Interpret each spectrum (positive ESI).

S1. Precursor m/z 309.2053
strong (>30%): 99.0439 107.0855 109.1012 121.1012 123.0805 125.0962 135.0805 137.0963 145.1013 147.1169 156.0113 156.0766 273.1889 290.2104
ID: Best ion formula, uncertain: C18H29O4+. A better scan would help confirm this. Estimated probability 0.77. RT = 190 s.
Fragment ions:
m/z 99.0439 C5H7O2+
m/z 107.0855 C8H11+
m/z 109.1012 C8H13+
m/z 135.0805 C9H11O+
m/z 137.0963 C9H13O+
m/z 145.1013 C11H13+
m/z 147.1169 C11H15+

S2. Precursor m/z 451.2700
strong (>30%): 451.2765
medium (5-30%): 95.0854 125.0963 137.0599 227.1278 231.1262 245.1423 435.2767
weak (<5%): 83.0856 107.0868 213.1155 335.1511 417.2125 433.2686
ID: Fragments with one fitting formula: 95.0854 C7H11+, 83.0856 C6H11+. RT = 190 s

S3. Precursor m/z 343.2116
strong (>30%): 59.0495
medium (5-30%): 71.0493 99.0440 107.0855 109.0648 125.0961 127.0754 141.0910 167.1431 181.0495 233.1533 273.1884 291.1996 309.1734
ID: Best ion formula, uncertain: C18H31O6+. Estimated probability 0.78. RT = 190 s.
Fragment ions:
m/z 59.0495 C3H7O+
m/z 71.0493 C4H7O+
m/z 99.0440 C5H7O2+
m/z 107.0855 C8H11+
m/z 109.0648 C7H9O+
m/z 127.0754 C7H11O2+
m/z 141.0910 C8H13O2+
m/z 167.1431 C11H19O+
m/z 181.0495 C9H9O4+
m/z 233.1533 C15H21O2+

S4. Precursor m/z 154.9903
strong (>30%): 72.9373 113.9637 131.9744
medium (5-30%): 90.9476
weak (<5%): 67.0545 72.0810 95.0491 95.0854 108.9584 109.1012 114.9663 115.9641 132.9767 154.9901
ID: Reads as inorganic or metal-containing ion. Estimated probability 0.80. RT = 182 s

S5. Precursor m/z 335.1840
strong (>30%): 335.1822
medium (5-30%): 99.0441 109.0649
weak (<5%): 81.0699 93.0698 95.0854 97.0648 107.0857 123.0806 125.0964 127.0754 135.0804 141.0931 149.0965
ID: Likely formula C17H28O5 ([M+Na]+, ion C17H28NaO5+). A better scan would help confirm this. Estimated probability 0.74. RT = 186 s.
Fragment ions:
m/z 81.0699 C6H9+
m/z 93.0698 C7H9+
m/z 95.0854 C7H11+
m/z 97.0648 C6H9O+
m/z 99.0441 C5H7O2+
m/z 107.0857 C8H11+
m/z 109.0649 C7H9O+
m/z 127.0754 C7H11O2+
m/z 135.0804 C9H11O+
m/z 149.0965 C10H13O+
m/z 335.1822 C17H28NaO5+ precursor

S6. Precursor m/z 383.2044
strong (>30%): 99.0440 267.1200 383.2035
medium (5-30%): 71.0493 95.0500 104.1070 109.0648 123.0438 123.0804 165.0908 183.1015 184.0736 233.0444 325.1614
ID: Fragments with one fitting formula: 104.1070 C5H14NO+, 95.0500 C6H7O+. Possible markers: 104.1070 (choline). RT = 183 s

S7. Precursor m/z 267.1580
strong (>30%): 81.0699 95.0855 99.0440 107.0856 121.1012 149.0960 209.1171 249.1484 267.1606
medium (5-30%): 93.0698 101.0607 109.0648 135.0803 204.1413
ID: Best ion formula, uncertain: C15H23O4+. Estimated probability 0.85. RT = 194 s.
Fragment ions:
m/z 81.0699 C6H9+
m/z 93.0698 C7H9+
m/z 95.0855 C7H11+
m/z 99.0440 C5H7O2+
m/z 101.0607 C5H9O2+
m/z 107.0856 C8H11+
m/z 109.0648 C7H9O+
m/z 135.0803 C9H11O+
m/z 149.0960 C10H13O+
m/z 209.1171 C12H17O3+ (C3H6O lost)
m/z 249.1484 C15H21O3+ (H2O lost)
m/z 267.1606 C15H23O4+ precursor

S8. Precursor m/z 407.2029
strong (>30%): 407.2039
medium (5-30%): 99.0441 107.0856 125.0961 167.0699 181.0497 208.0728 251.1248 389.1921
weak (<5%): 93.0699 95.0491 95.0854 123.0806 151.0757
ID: Likely formula C20H32O7 ([M+Na]+, ion C20H32NaO7+). A better scan would help confirm this. Estimated probability 0.87. RT = 179 s.
Fragment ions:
m/z 93.0699 C7H9+
m/z 95.0491 C6H7O+
m/z 95.0854 C7H11+
m/z 99.0441 C5H7O2+
m/z 107.0856 C8H11+
m/z 151.0757 C9H11O2+
m/z 167.0699 C9H11O3+
m/z 181.0497 C9H9O4+
m/z 208.0728 C11H12O4+•
m/z 251.1248 C12H20NaO4+
m/z 389.1921 C20H30NaO6+ (H2O lost)
m/z 407.2039 C20H32NaO7+ precursor

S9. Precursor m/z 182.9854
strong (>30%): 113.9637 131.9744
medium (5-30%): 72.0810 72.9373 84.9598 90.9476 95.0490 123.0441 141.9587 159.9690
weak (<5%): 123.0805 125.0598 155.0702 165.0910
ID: Reads as inorganic or metal-containing ion. Estimated probability 0.80. RT = 187 s

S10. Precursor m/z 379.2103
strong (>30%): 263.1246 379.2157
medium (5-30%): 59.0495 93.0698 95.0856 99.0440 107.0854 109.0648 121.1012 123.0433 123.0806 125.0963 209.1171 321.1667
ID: Fragments with one fitting formula: 107.0854 C8H11+, 95.0856 C7H11+, 93.0698 C7H9+, 59.0495 C3H7O+. Formula candidates: C19H32NaO6+ 0.08. RT = 185 s

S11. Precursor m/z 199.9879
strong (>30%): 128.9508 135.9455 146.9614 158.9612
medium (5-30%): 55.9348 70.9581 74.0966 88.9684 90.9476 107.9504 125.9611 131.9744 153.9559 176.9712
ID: Reads as inorganic or metal-containing ion. Estimated probability 0.80. RT = 199 s

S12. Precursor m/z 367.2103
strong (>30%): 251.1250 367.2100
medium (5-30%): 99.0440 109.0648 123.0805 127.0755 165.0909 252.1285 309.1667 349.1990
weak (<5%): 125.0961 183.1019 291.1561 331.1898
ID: Likely magnesium adduct ion: MgC16H36O5Cl+. Estimated probability 0.67. RT = 180 s

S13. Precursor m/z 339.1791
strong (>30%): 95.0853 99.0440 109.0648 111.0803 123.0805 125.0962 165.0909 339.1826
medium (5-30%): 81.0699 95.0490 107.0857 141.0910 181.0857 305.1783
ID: Best ion formula, uncertain: C18H27O6+. A better scan would help confirm this. Estimated probability 0.81. RT = 189 s.
Fragment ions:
m/z 81.0699 C6H9+
m/z 95.0490 C6H7O+
m/z 95.0853 C7H11+
m/z 99.0440 C5H7O2+
m/z 107.0857 C8H11+
m/z 109.0648 C7H9O+
m/z 111.0803 C7H11O+
m/z 141.0910 C8H13O2+
m/z 165.0909 C10H13O2+
m/z 181.0857 C10H13O3+
m/z 339.1826 C18H27O6+ precursor

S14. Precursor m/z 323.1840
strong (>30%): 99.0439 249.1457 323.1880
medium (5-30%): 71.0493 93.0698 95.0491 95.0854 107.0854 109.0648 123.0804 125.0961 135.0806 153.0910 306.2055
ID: Fragments with one fitting formula: 107.0854 C8H11+, 95.0854 C7H11+, 93.0698 C7H9+. RT = 193 s

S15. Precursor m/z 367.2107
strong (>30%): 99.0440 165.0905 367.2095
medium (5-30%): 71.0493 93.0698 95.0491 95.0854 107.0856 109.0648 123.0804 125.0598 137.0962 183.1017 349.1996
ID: Best ion formula, uncertain: C20H31O6+. Estimated probability 0.67. RT = 191 s.
Fragment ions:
m/z 71.0493 C4H7O+
m/z 93.0698 C7H9+
m/z 95.0491 C6H7O+
m/z 95.0854 C7H11+
m/z 99.0440 C5H7O2+
m/z 107.0856 C8H11+
m/z 109.0648 C7H9O+
m/z 125.0598 C7H9O2+
m/z 137.0962 C9H13O+
m/z 165.0905 C10H13O2+
m/z 183.1017 C10H15O3+
m/z 349.1996 C20H29O5+ (H2O lost)
m/z 367.2095 C20H31O6+ precursor

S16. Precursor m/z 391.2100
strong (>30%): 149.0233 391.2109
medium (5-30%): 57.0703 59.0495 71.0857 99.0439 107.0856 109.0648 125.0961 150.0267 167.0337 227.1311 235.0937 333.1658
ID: Best ion formula, uncertain: C20H32NaO6+. A better scan would help confirm this. Estimated probability 0.72. RT = 196 s.
Fragment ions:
m/z 57.0703 C4H9+
m/z 59.0495 C3H7O+
m/z 71.0857 C5H11+
m/z 99.0439 C5H7O2+
m/z 107.0856 C8H11+
m/z 109.0648 C7H9O+
m/z 149.0233 C8H5O3+
m/z 167.0337 C8H7O4+
m/z 235.0937 C11H16NaO4+
m/z 333.1658 C17H26NaO5+ (C3H6O lost)
m/z 391.2109 C20H32NaO6+ precursor

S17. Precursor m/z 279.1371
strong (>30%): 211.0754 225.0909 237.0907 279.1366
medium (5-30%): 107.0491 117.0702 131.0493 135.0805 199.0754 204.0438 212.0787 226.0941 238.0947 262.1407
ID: Tentatively Oc1ccc2cc1Oc1ccc(cc1)CCC=CC=CC2 or a related isomer (C19H18O2, [M+H]+). Estimated probability 0.51. RT = 180 s.
Fragment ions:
m/z 107.0491 C7H7O+
m/z 117.0702 C9H9+
m/z 131.0493 C9H7O+
m/z 135.0805 C9H11O+
m/z 199.0754 C13H11O2+ (C6H8 lost)
m/z 211.0754 C14H11O2+ (C5H8 lost)
m/z 225.0909 C15H13O2+ (C4H6 lost)
m/z 237.0907 C16H13O2+ (C3H6 lost)
m/z 279.1366 C19H19O2+ precursor
Structure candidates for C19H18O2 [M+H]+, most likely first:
0.41 Oc1ccc2cc1Oc1ccc(cc1)CCC=CC=CC2
0.03 Oc1ccc2cc1-c1cc(ccc1O)CCC=CC=CC2
0.56 not listed

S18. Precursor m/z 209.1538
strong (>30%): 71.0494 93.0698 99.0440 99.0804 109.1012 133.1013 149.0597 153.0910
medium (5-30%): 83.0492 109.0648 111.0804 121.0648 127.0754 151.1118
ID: Likely formula C13H20O2 ([M+H]+, ion C13H21O2+). Estimated probability 0.81. RT = 181 s.
Fragment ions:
m/z 71.0494 C4H7O+
m/z 83.0492 C5H7O+
m/z 93.0698 C7H9+
m/z 99.0440 C5H7O2+
m/z 99.0804 C6H11O+
m/z 109.0648 C7H9O+
m/z 109.1012 C8H13+
m/z 111.0804 C7H11O+ (C6H10O lost)
m/z 121.0648 C8H9O+ (C5H12O lost)
m/z 127.0754 C7H11O2+ (C6H10 lost)
m/z 133.1013 C10H13+ (C3H8O2 lost)
m/z 151.1118 C10H15O+ (C3H6O lost)
m/z 153.0910 C9H13O2+ (C4H8 lost)

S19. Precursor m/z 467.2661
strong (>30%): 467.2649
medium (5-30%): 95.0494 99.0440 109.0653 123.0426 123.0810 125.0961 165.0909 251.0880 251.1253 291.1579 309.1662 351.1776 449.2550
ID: Losses from the precursor: H2O to 449.2550. Fragments with one fitting formula: 109.0653 C7H9O+. RT = 191 s

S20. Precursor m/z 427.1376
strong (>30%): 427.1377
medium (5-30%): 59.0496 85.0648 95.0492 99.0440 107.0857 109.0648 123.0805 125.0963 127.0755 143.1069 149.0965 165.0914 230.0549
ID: Likely formula C21H24O8 ([M+Na]+, ion C21H24NaO8+). Estimated probability 0.79. RT = 186 s.
Fragment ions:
m/z 59.0496 C3H7O+
m/z 85.0648 C5H9O+
m/z 95.0492 C6H7O+
m/z 99.0440 C5H7O2+
m/z 107.0857 C8H11+
m/z 109.0648 C7H9O+
m/z 127.0755 C7H11O2+
m/z 143.1069 C8H15O2+
m/z 149.0965 C10H13O+
m/z 165.0914 C10H13O2+
m/z 230.0549 C11H11NaO4+•
m/z 427.1377 C21H24NaO8+ precursor

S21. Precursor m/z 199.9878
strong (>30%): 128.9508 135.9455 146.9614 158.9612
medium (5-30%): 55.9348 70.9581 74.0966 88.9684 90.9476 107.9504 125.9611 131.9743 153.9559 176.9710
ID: Reads as inorganic or metal-containing ion. Estimated probability 0.80. RT = 188 s

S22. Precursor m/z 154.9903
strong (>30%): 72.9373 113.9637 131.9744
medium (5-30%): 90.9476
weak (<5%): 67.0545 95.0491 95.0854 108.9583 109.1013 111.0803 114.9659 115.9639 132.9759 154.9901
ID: Reads as inorganic or metal-containing ion. Estimated probability 0.80. RT = 193 s

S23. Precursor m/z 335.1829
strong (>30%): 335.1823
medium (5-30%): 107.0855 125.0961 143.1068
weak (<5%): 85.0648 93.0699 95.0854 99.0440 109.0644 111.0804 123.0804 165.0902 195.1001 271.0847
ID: Likely formula C17H28O5 ([M+Na]+, ion C17H28NaO5+). A better scan would help confirm this. Estimated probability 0.74. RT = 199 s.
Fragment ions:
m/z 85.0648 C5H9O+
m/z 93.0699 C7H9+
m/z 95.0854 C7H11+
m/z 99.0440 C5H7O2+
m/z 107.0855 C8H11+
m/z 109.0644 C7H9O+
m/z 111.0804 C7H11O+
m/z 143.1068 C8H15O2+
m/z 165.0902 C10H13O2+
m/z 335.1823 C17H28NaO5+ precursor

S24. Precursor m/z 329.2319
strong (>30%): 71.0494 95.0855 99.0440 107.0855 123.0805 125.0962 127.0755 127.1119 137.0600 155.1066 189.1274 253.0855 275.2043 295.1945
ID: Likely formula C18H32O5 ([M+H]+, ion C18H33O5+). Estimated probability 0.80. RT = 185 s.
Fragment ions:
m/z 71.0494 C4H7O+
m/z 95.0855 C7H11+
m/z 99.0440 C5H7O2+
m/z 107.0855 C8H11+
m/z 127.0755 C7H11O2+
m/z 127.1119 C8H15O+
m/z 137.0600 C8H9O2+
m/z 155.1066 C9H15O2+

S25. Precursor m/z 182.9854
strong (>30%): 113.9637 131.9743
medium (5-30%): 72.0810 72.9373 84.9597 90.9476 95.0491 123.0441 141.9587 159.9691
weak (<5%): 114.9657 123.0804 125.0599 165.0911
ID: Reads as inorganic or metal-containing ion. Estimated probability 0.80. RT = 200 s

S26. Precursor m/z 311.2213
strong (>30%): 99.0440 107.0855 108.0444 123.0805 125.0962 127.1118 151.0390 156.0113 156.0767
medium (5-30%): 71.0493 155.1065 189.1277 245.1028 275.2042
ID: Composition C18H31O4+; not identified further. A better scan would help confirm this. Estimated probability 0.93. RT = 184 s.
Fragment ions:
m/z 71.0493 C4H7O+
m/z 99.0440 C5H7O2+
m/z 107.0855 C8H11+
m/z 127.1118 C8H15O+
m/z 151.0390 C8H7O3+
m/z 155.1065 C9H15O2+

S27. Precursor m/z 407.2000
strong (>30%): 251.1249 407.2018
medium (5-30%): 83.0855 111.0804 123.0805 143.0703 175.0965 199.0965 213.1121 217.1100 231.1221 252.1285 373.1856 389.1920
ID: Fragments with one fitting formula: 83.0855 C6H11+. RT = 190 s

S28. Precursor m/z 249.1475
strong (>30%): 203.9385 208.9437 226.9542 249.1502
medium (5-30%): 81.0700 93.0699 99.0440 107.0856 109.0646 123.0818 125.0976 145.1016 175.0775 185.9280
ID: Composition C15H21O3+; not identified further. Some main peaks are unassigned, so the spectrum may be mixed. RT = 199 s

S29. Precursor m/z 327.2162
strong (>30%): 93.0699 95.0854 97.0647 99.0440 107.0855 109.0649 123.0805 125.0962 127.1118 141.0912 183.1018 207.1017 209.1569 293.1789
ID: Likely formula C18H30O5 ([M+H]+, ion C18H31O5+). Estimated probability 0.74. RT = 201 s.
Fragment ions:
m/z 93.0699 C7H9+
m/z 95.0854 C7H11+
m/z 97.0647 C6H9O+
m/z 99.0440 C5H7O2+
m/z 107.0855 C8H11+
m/z 109.0649 C7H9O+
m/z 127.1118 C8H15O+
m/z 141.0912 C8H13O2+
m/z 183.1018 C10H15O3+

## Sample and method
Source: Homo sapiens
MS platform: Q Exactive
Preparation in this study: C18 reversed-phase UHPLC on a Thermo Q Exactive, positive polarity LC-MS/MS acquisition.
Method: C18 RP-UHPLC, positive mode, Q Exactive
Material: feces
Data set: ONR HumanStudy
Accession: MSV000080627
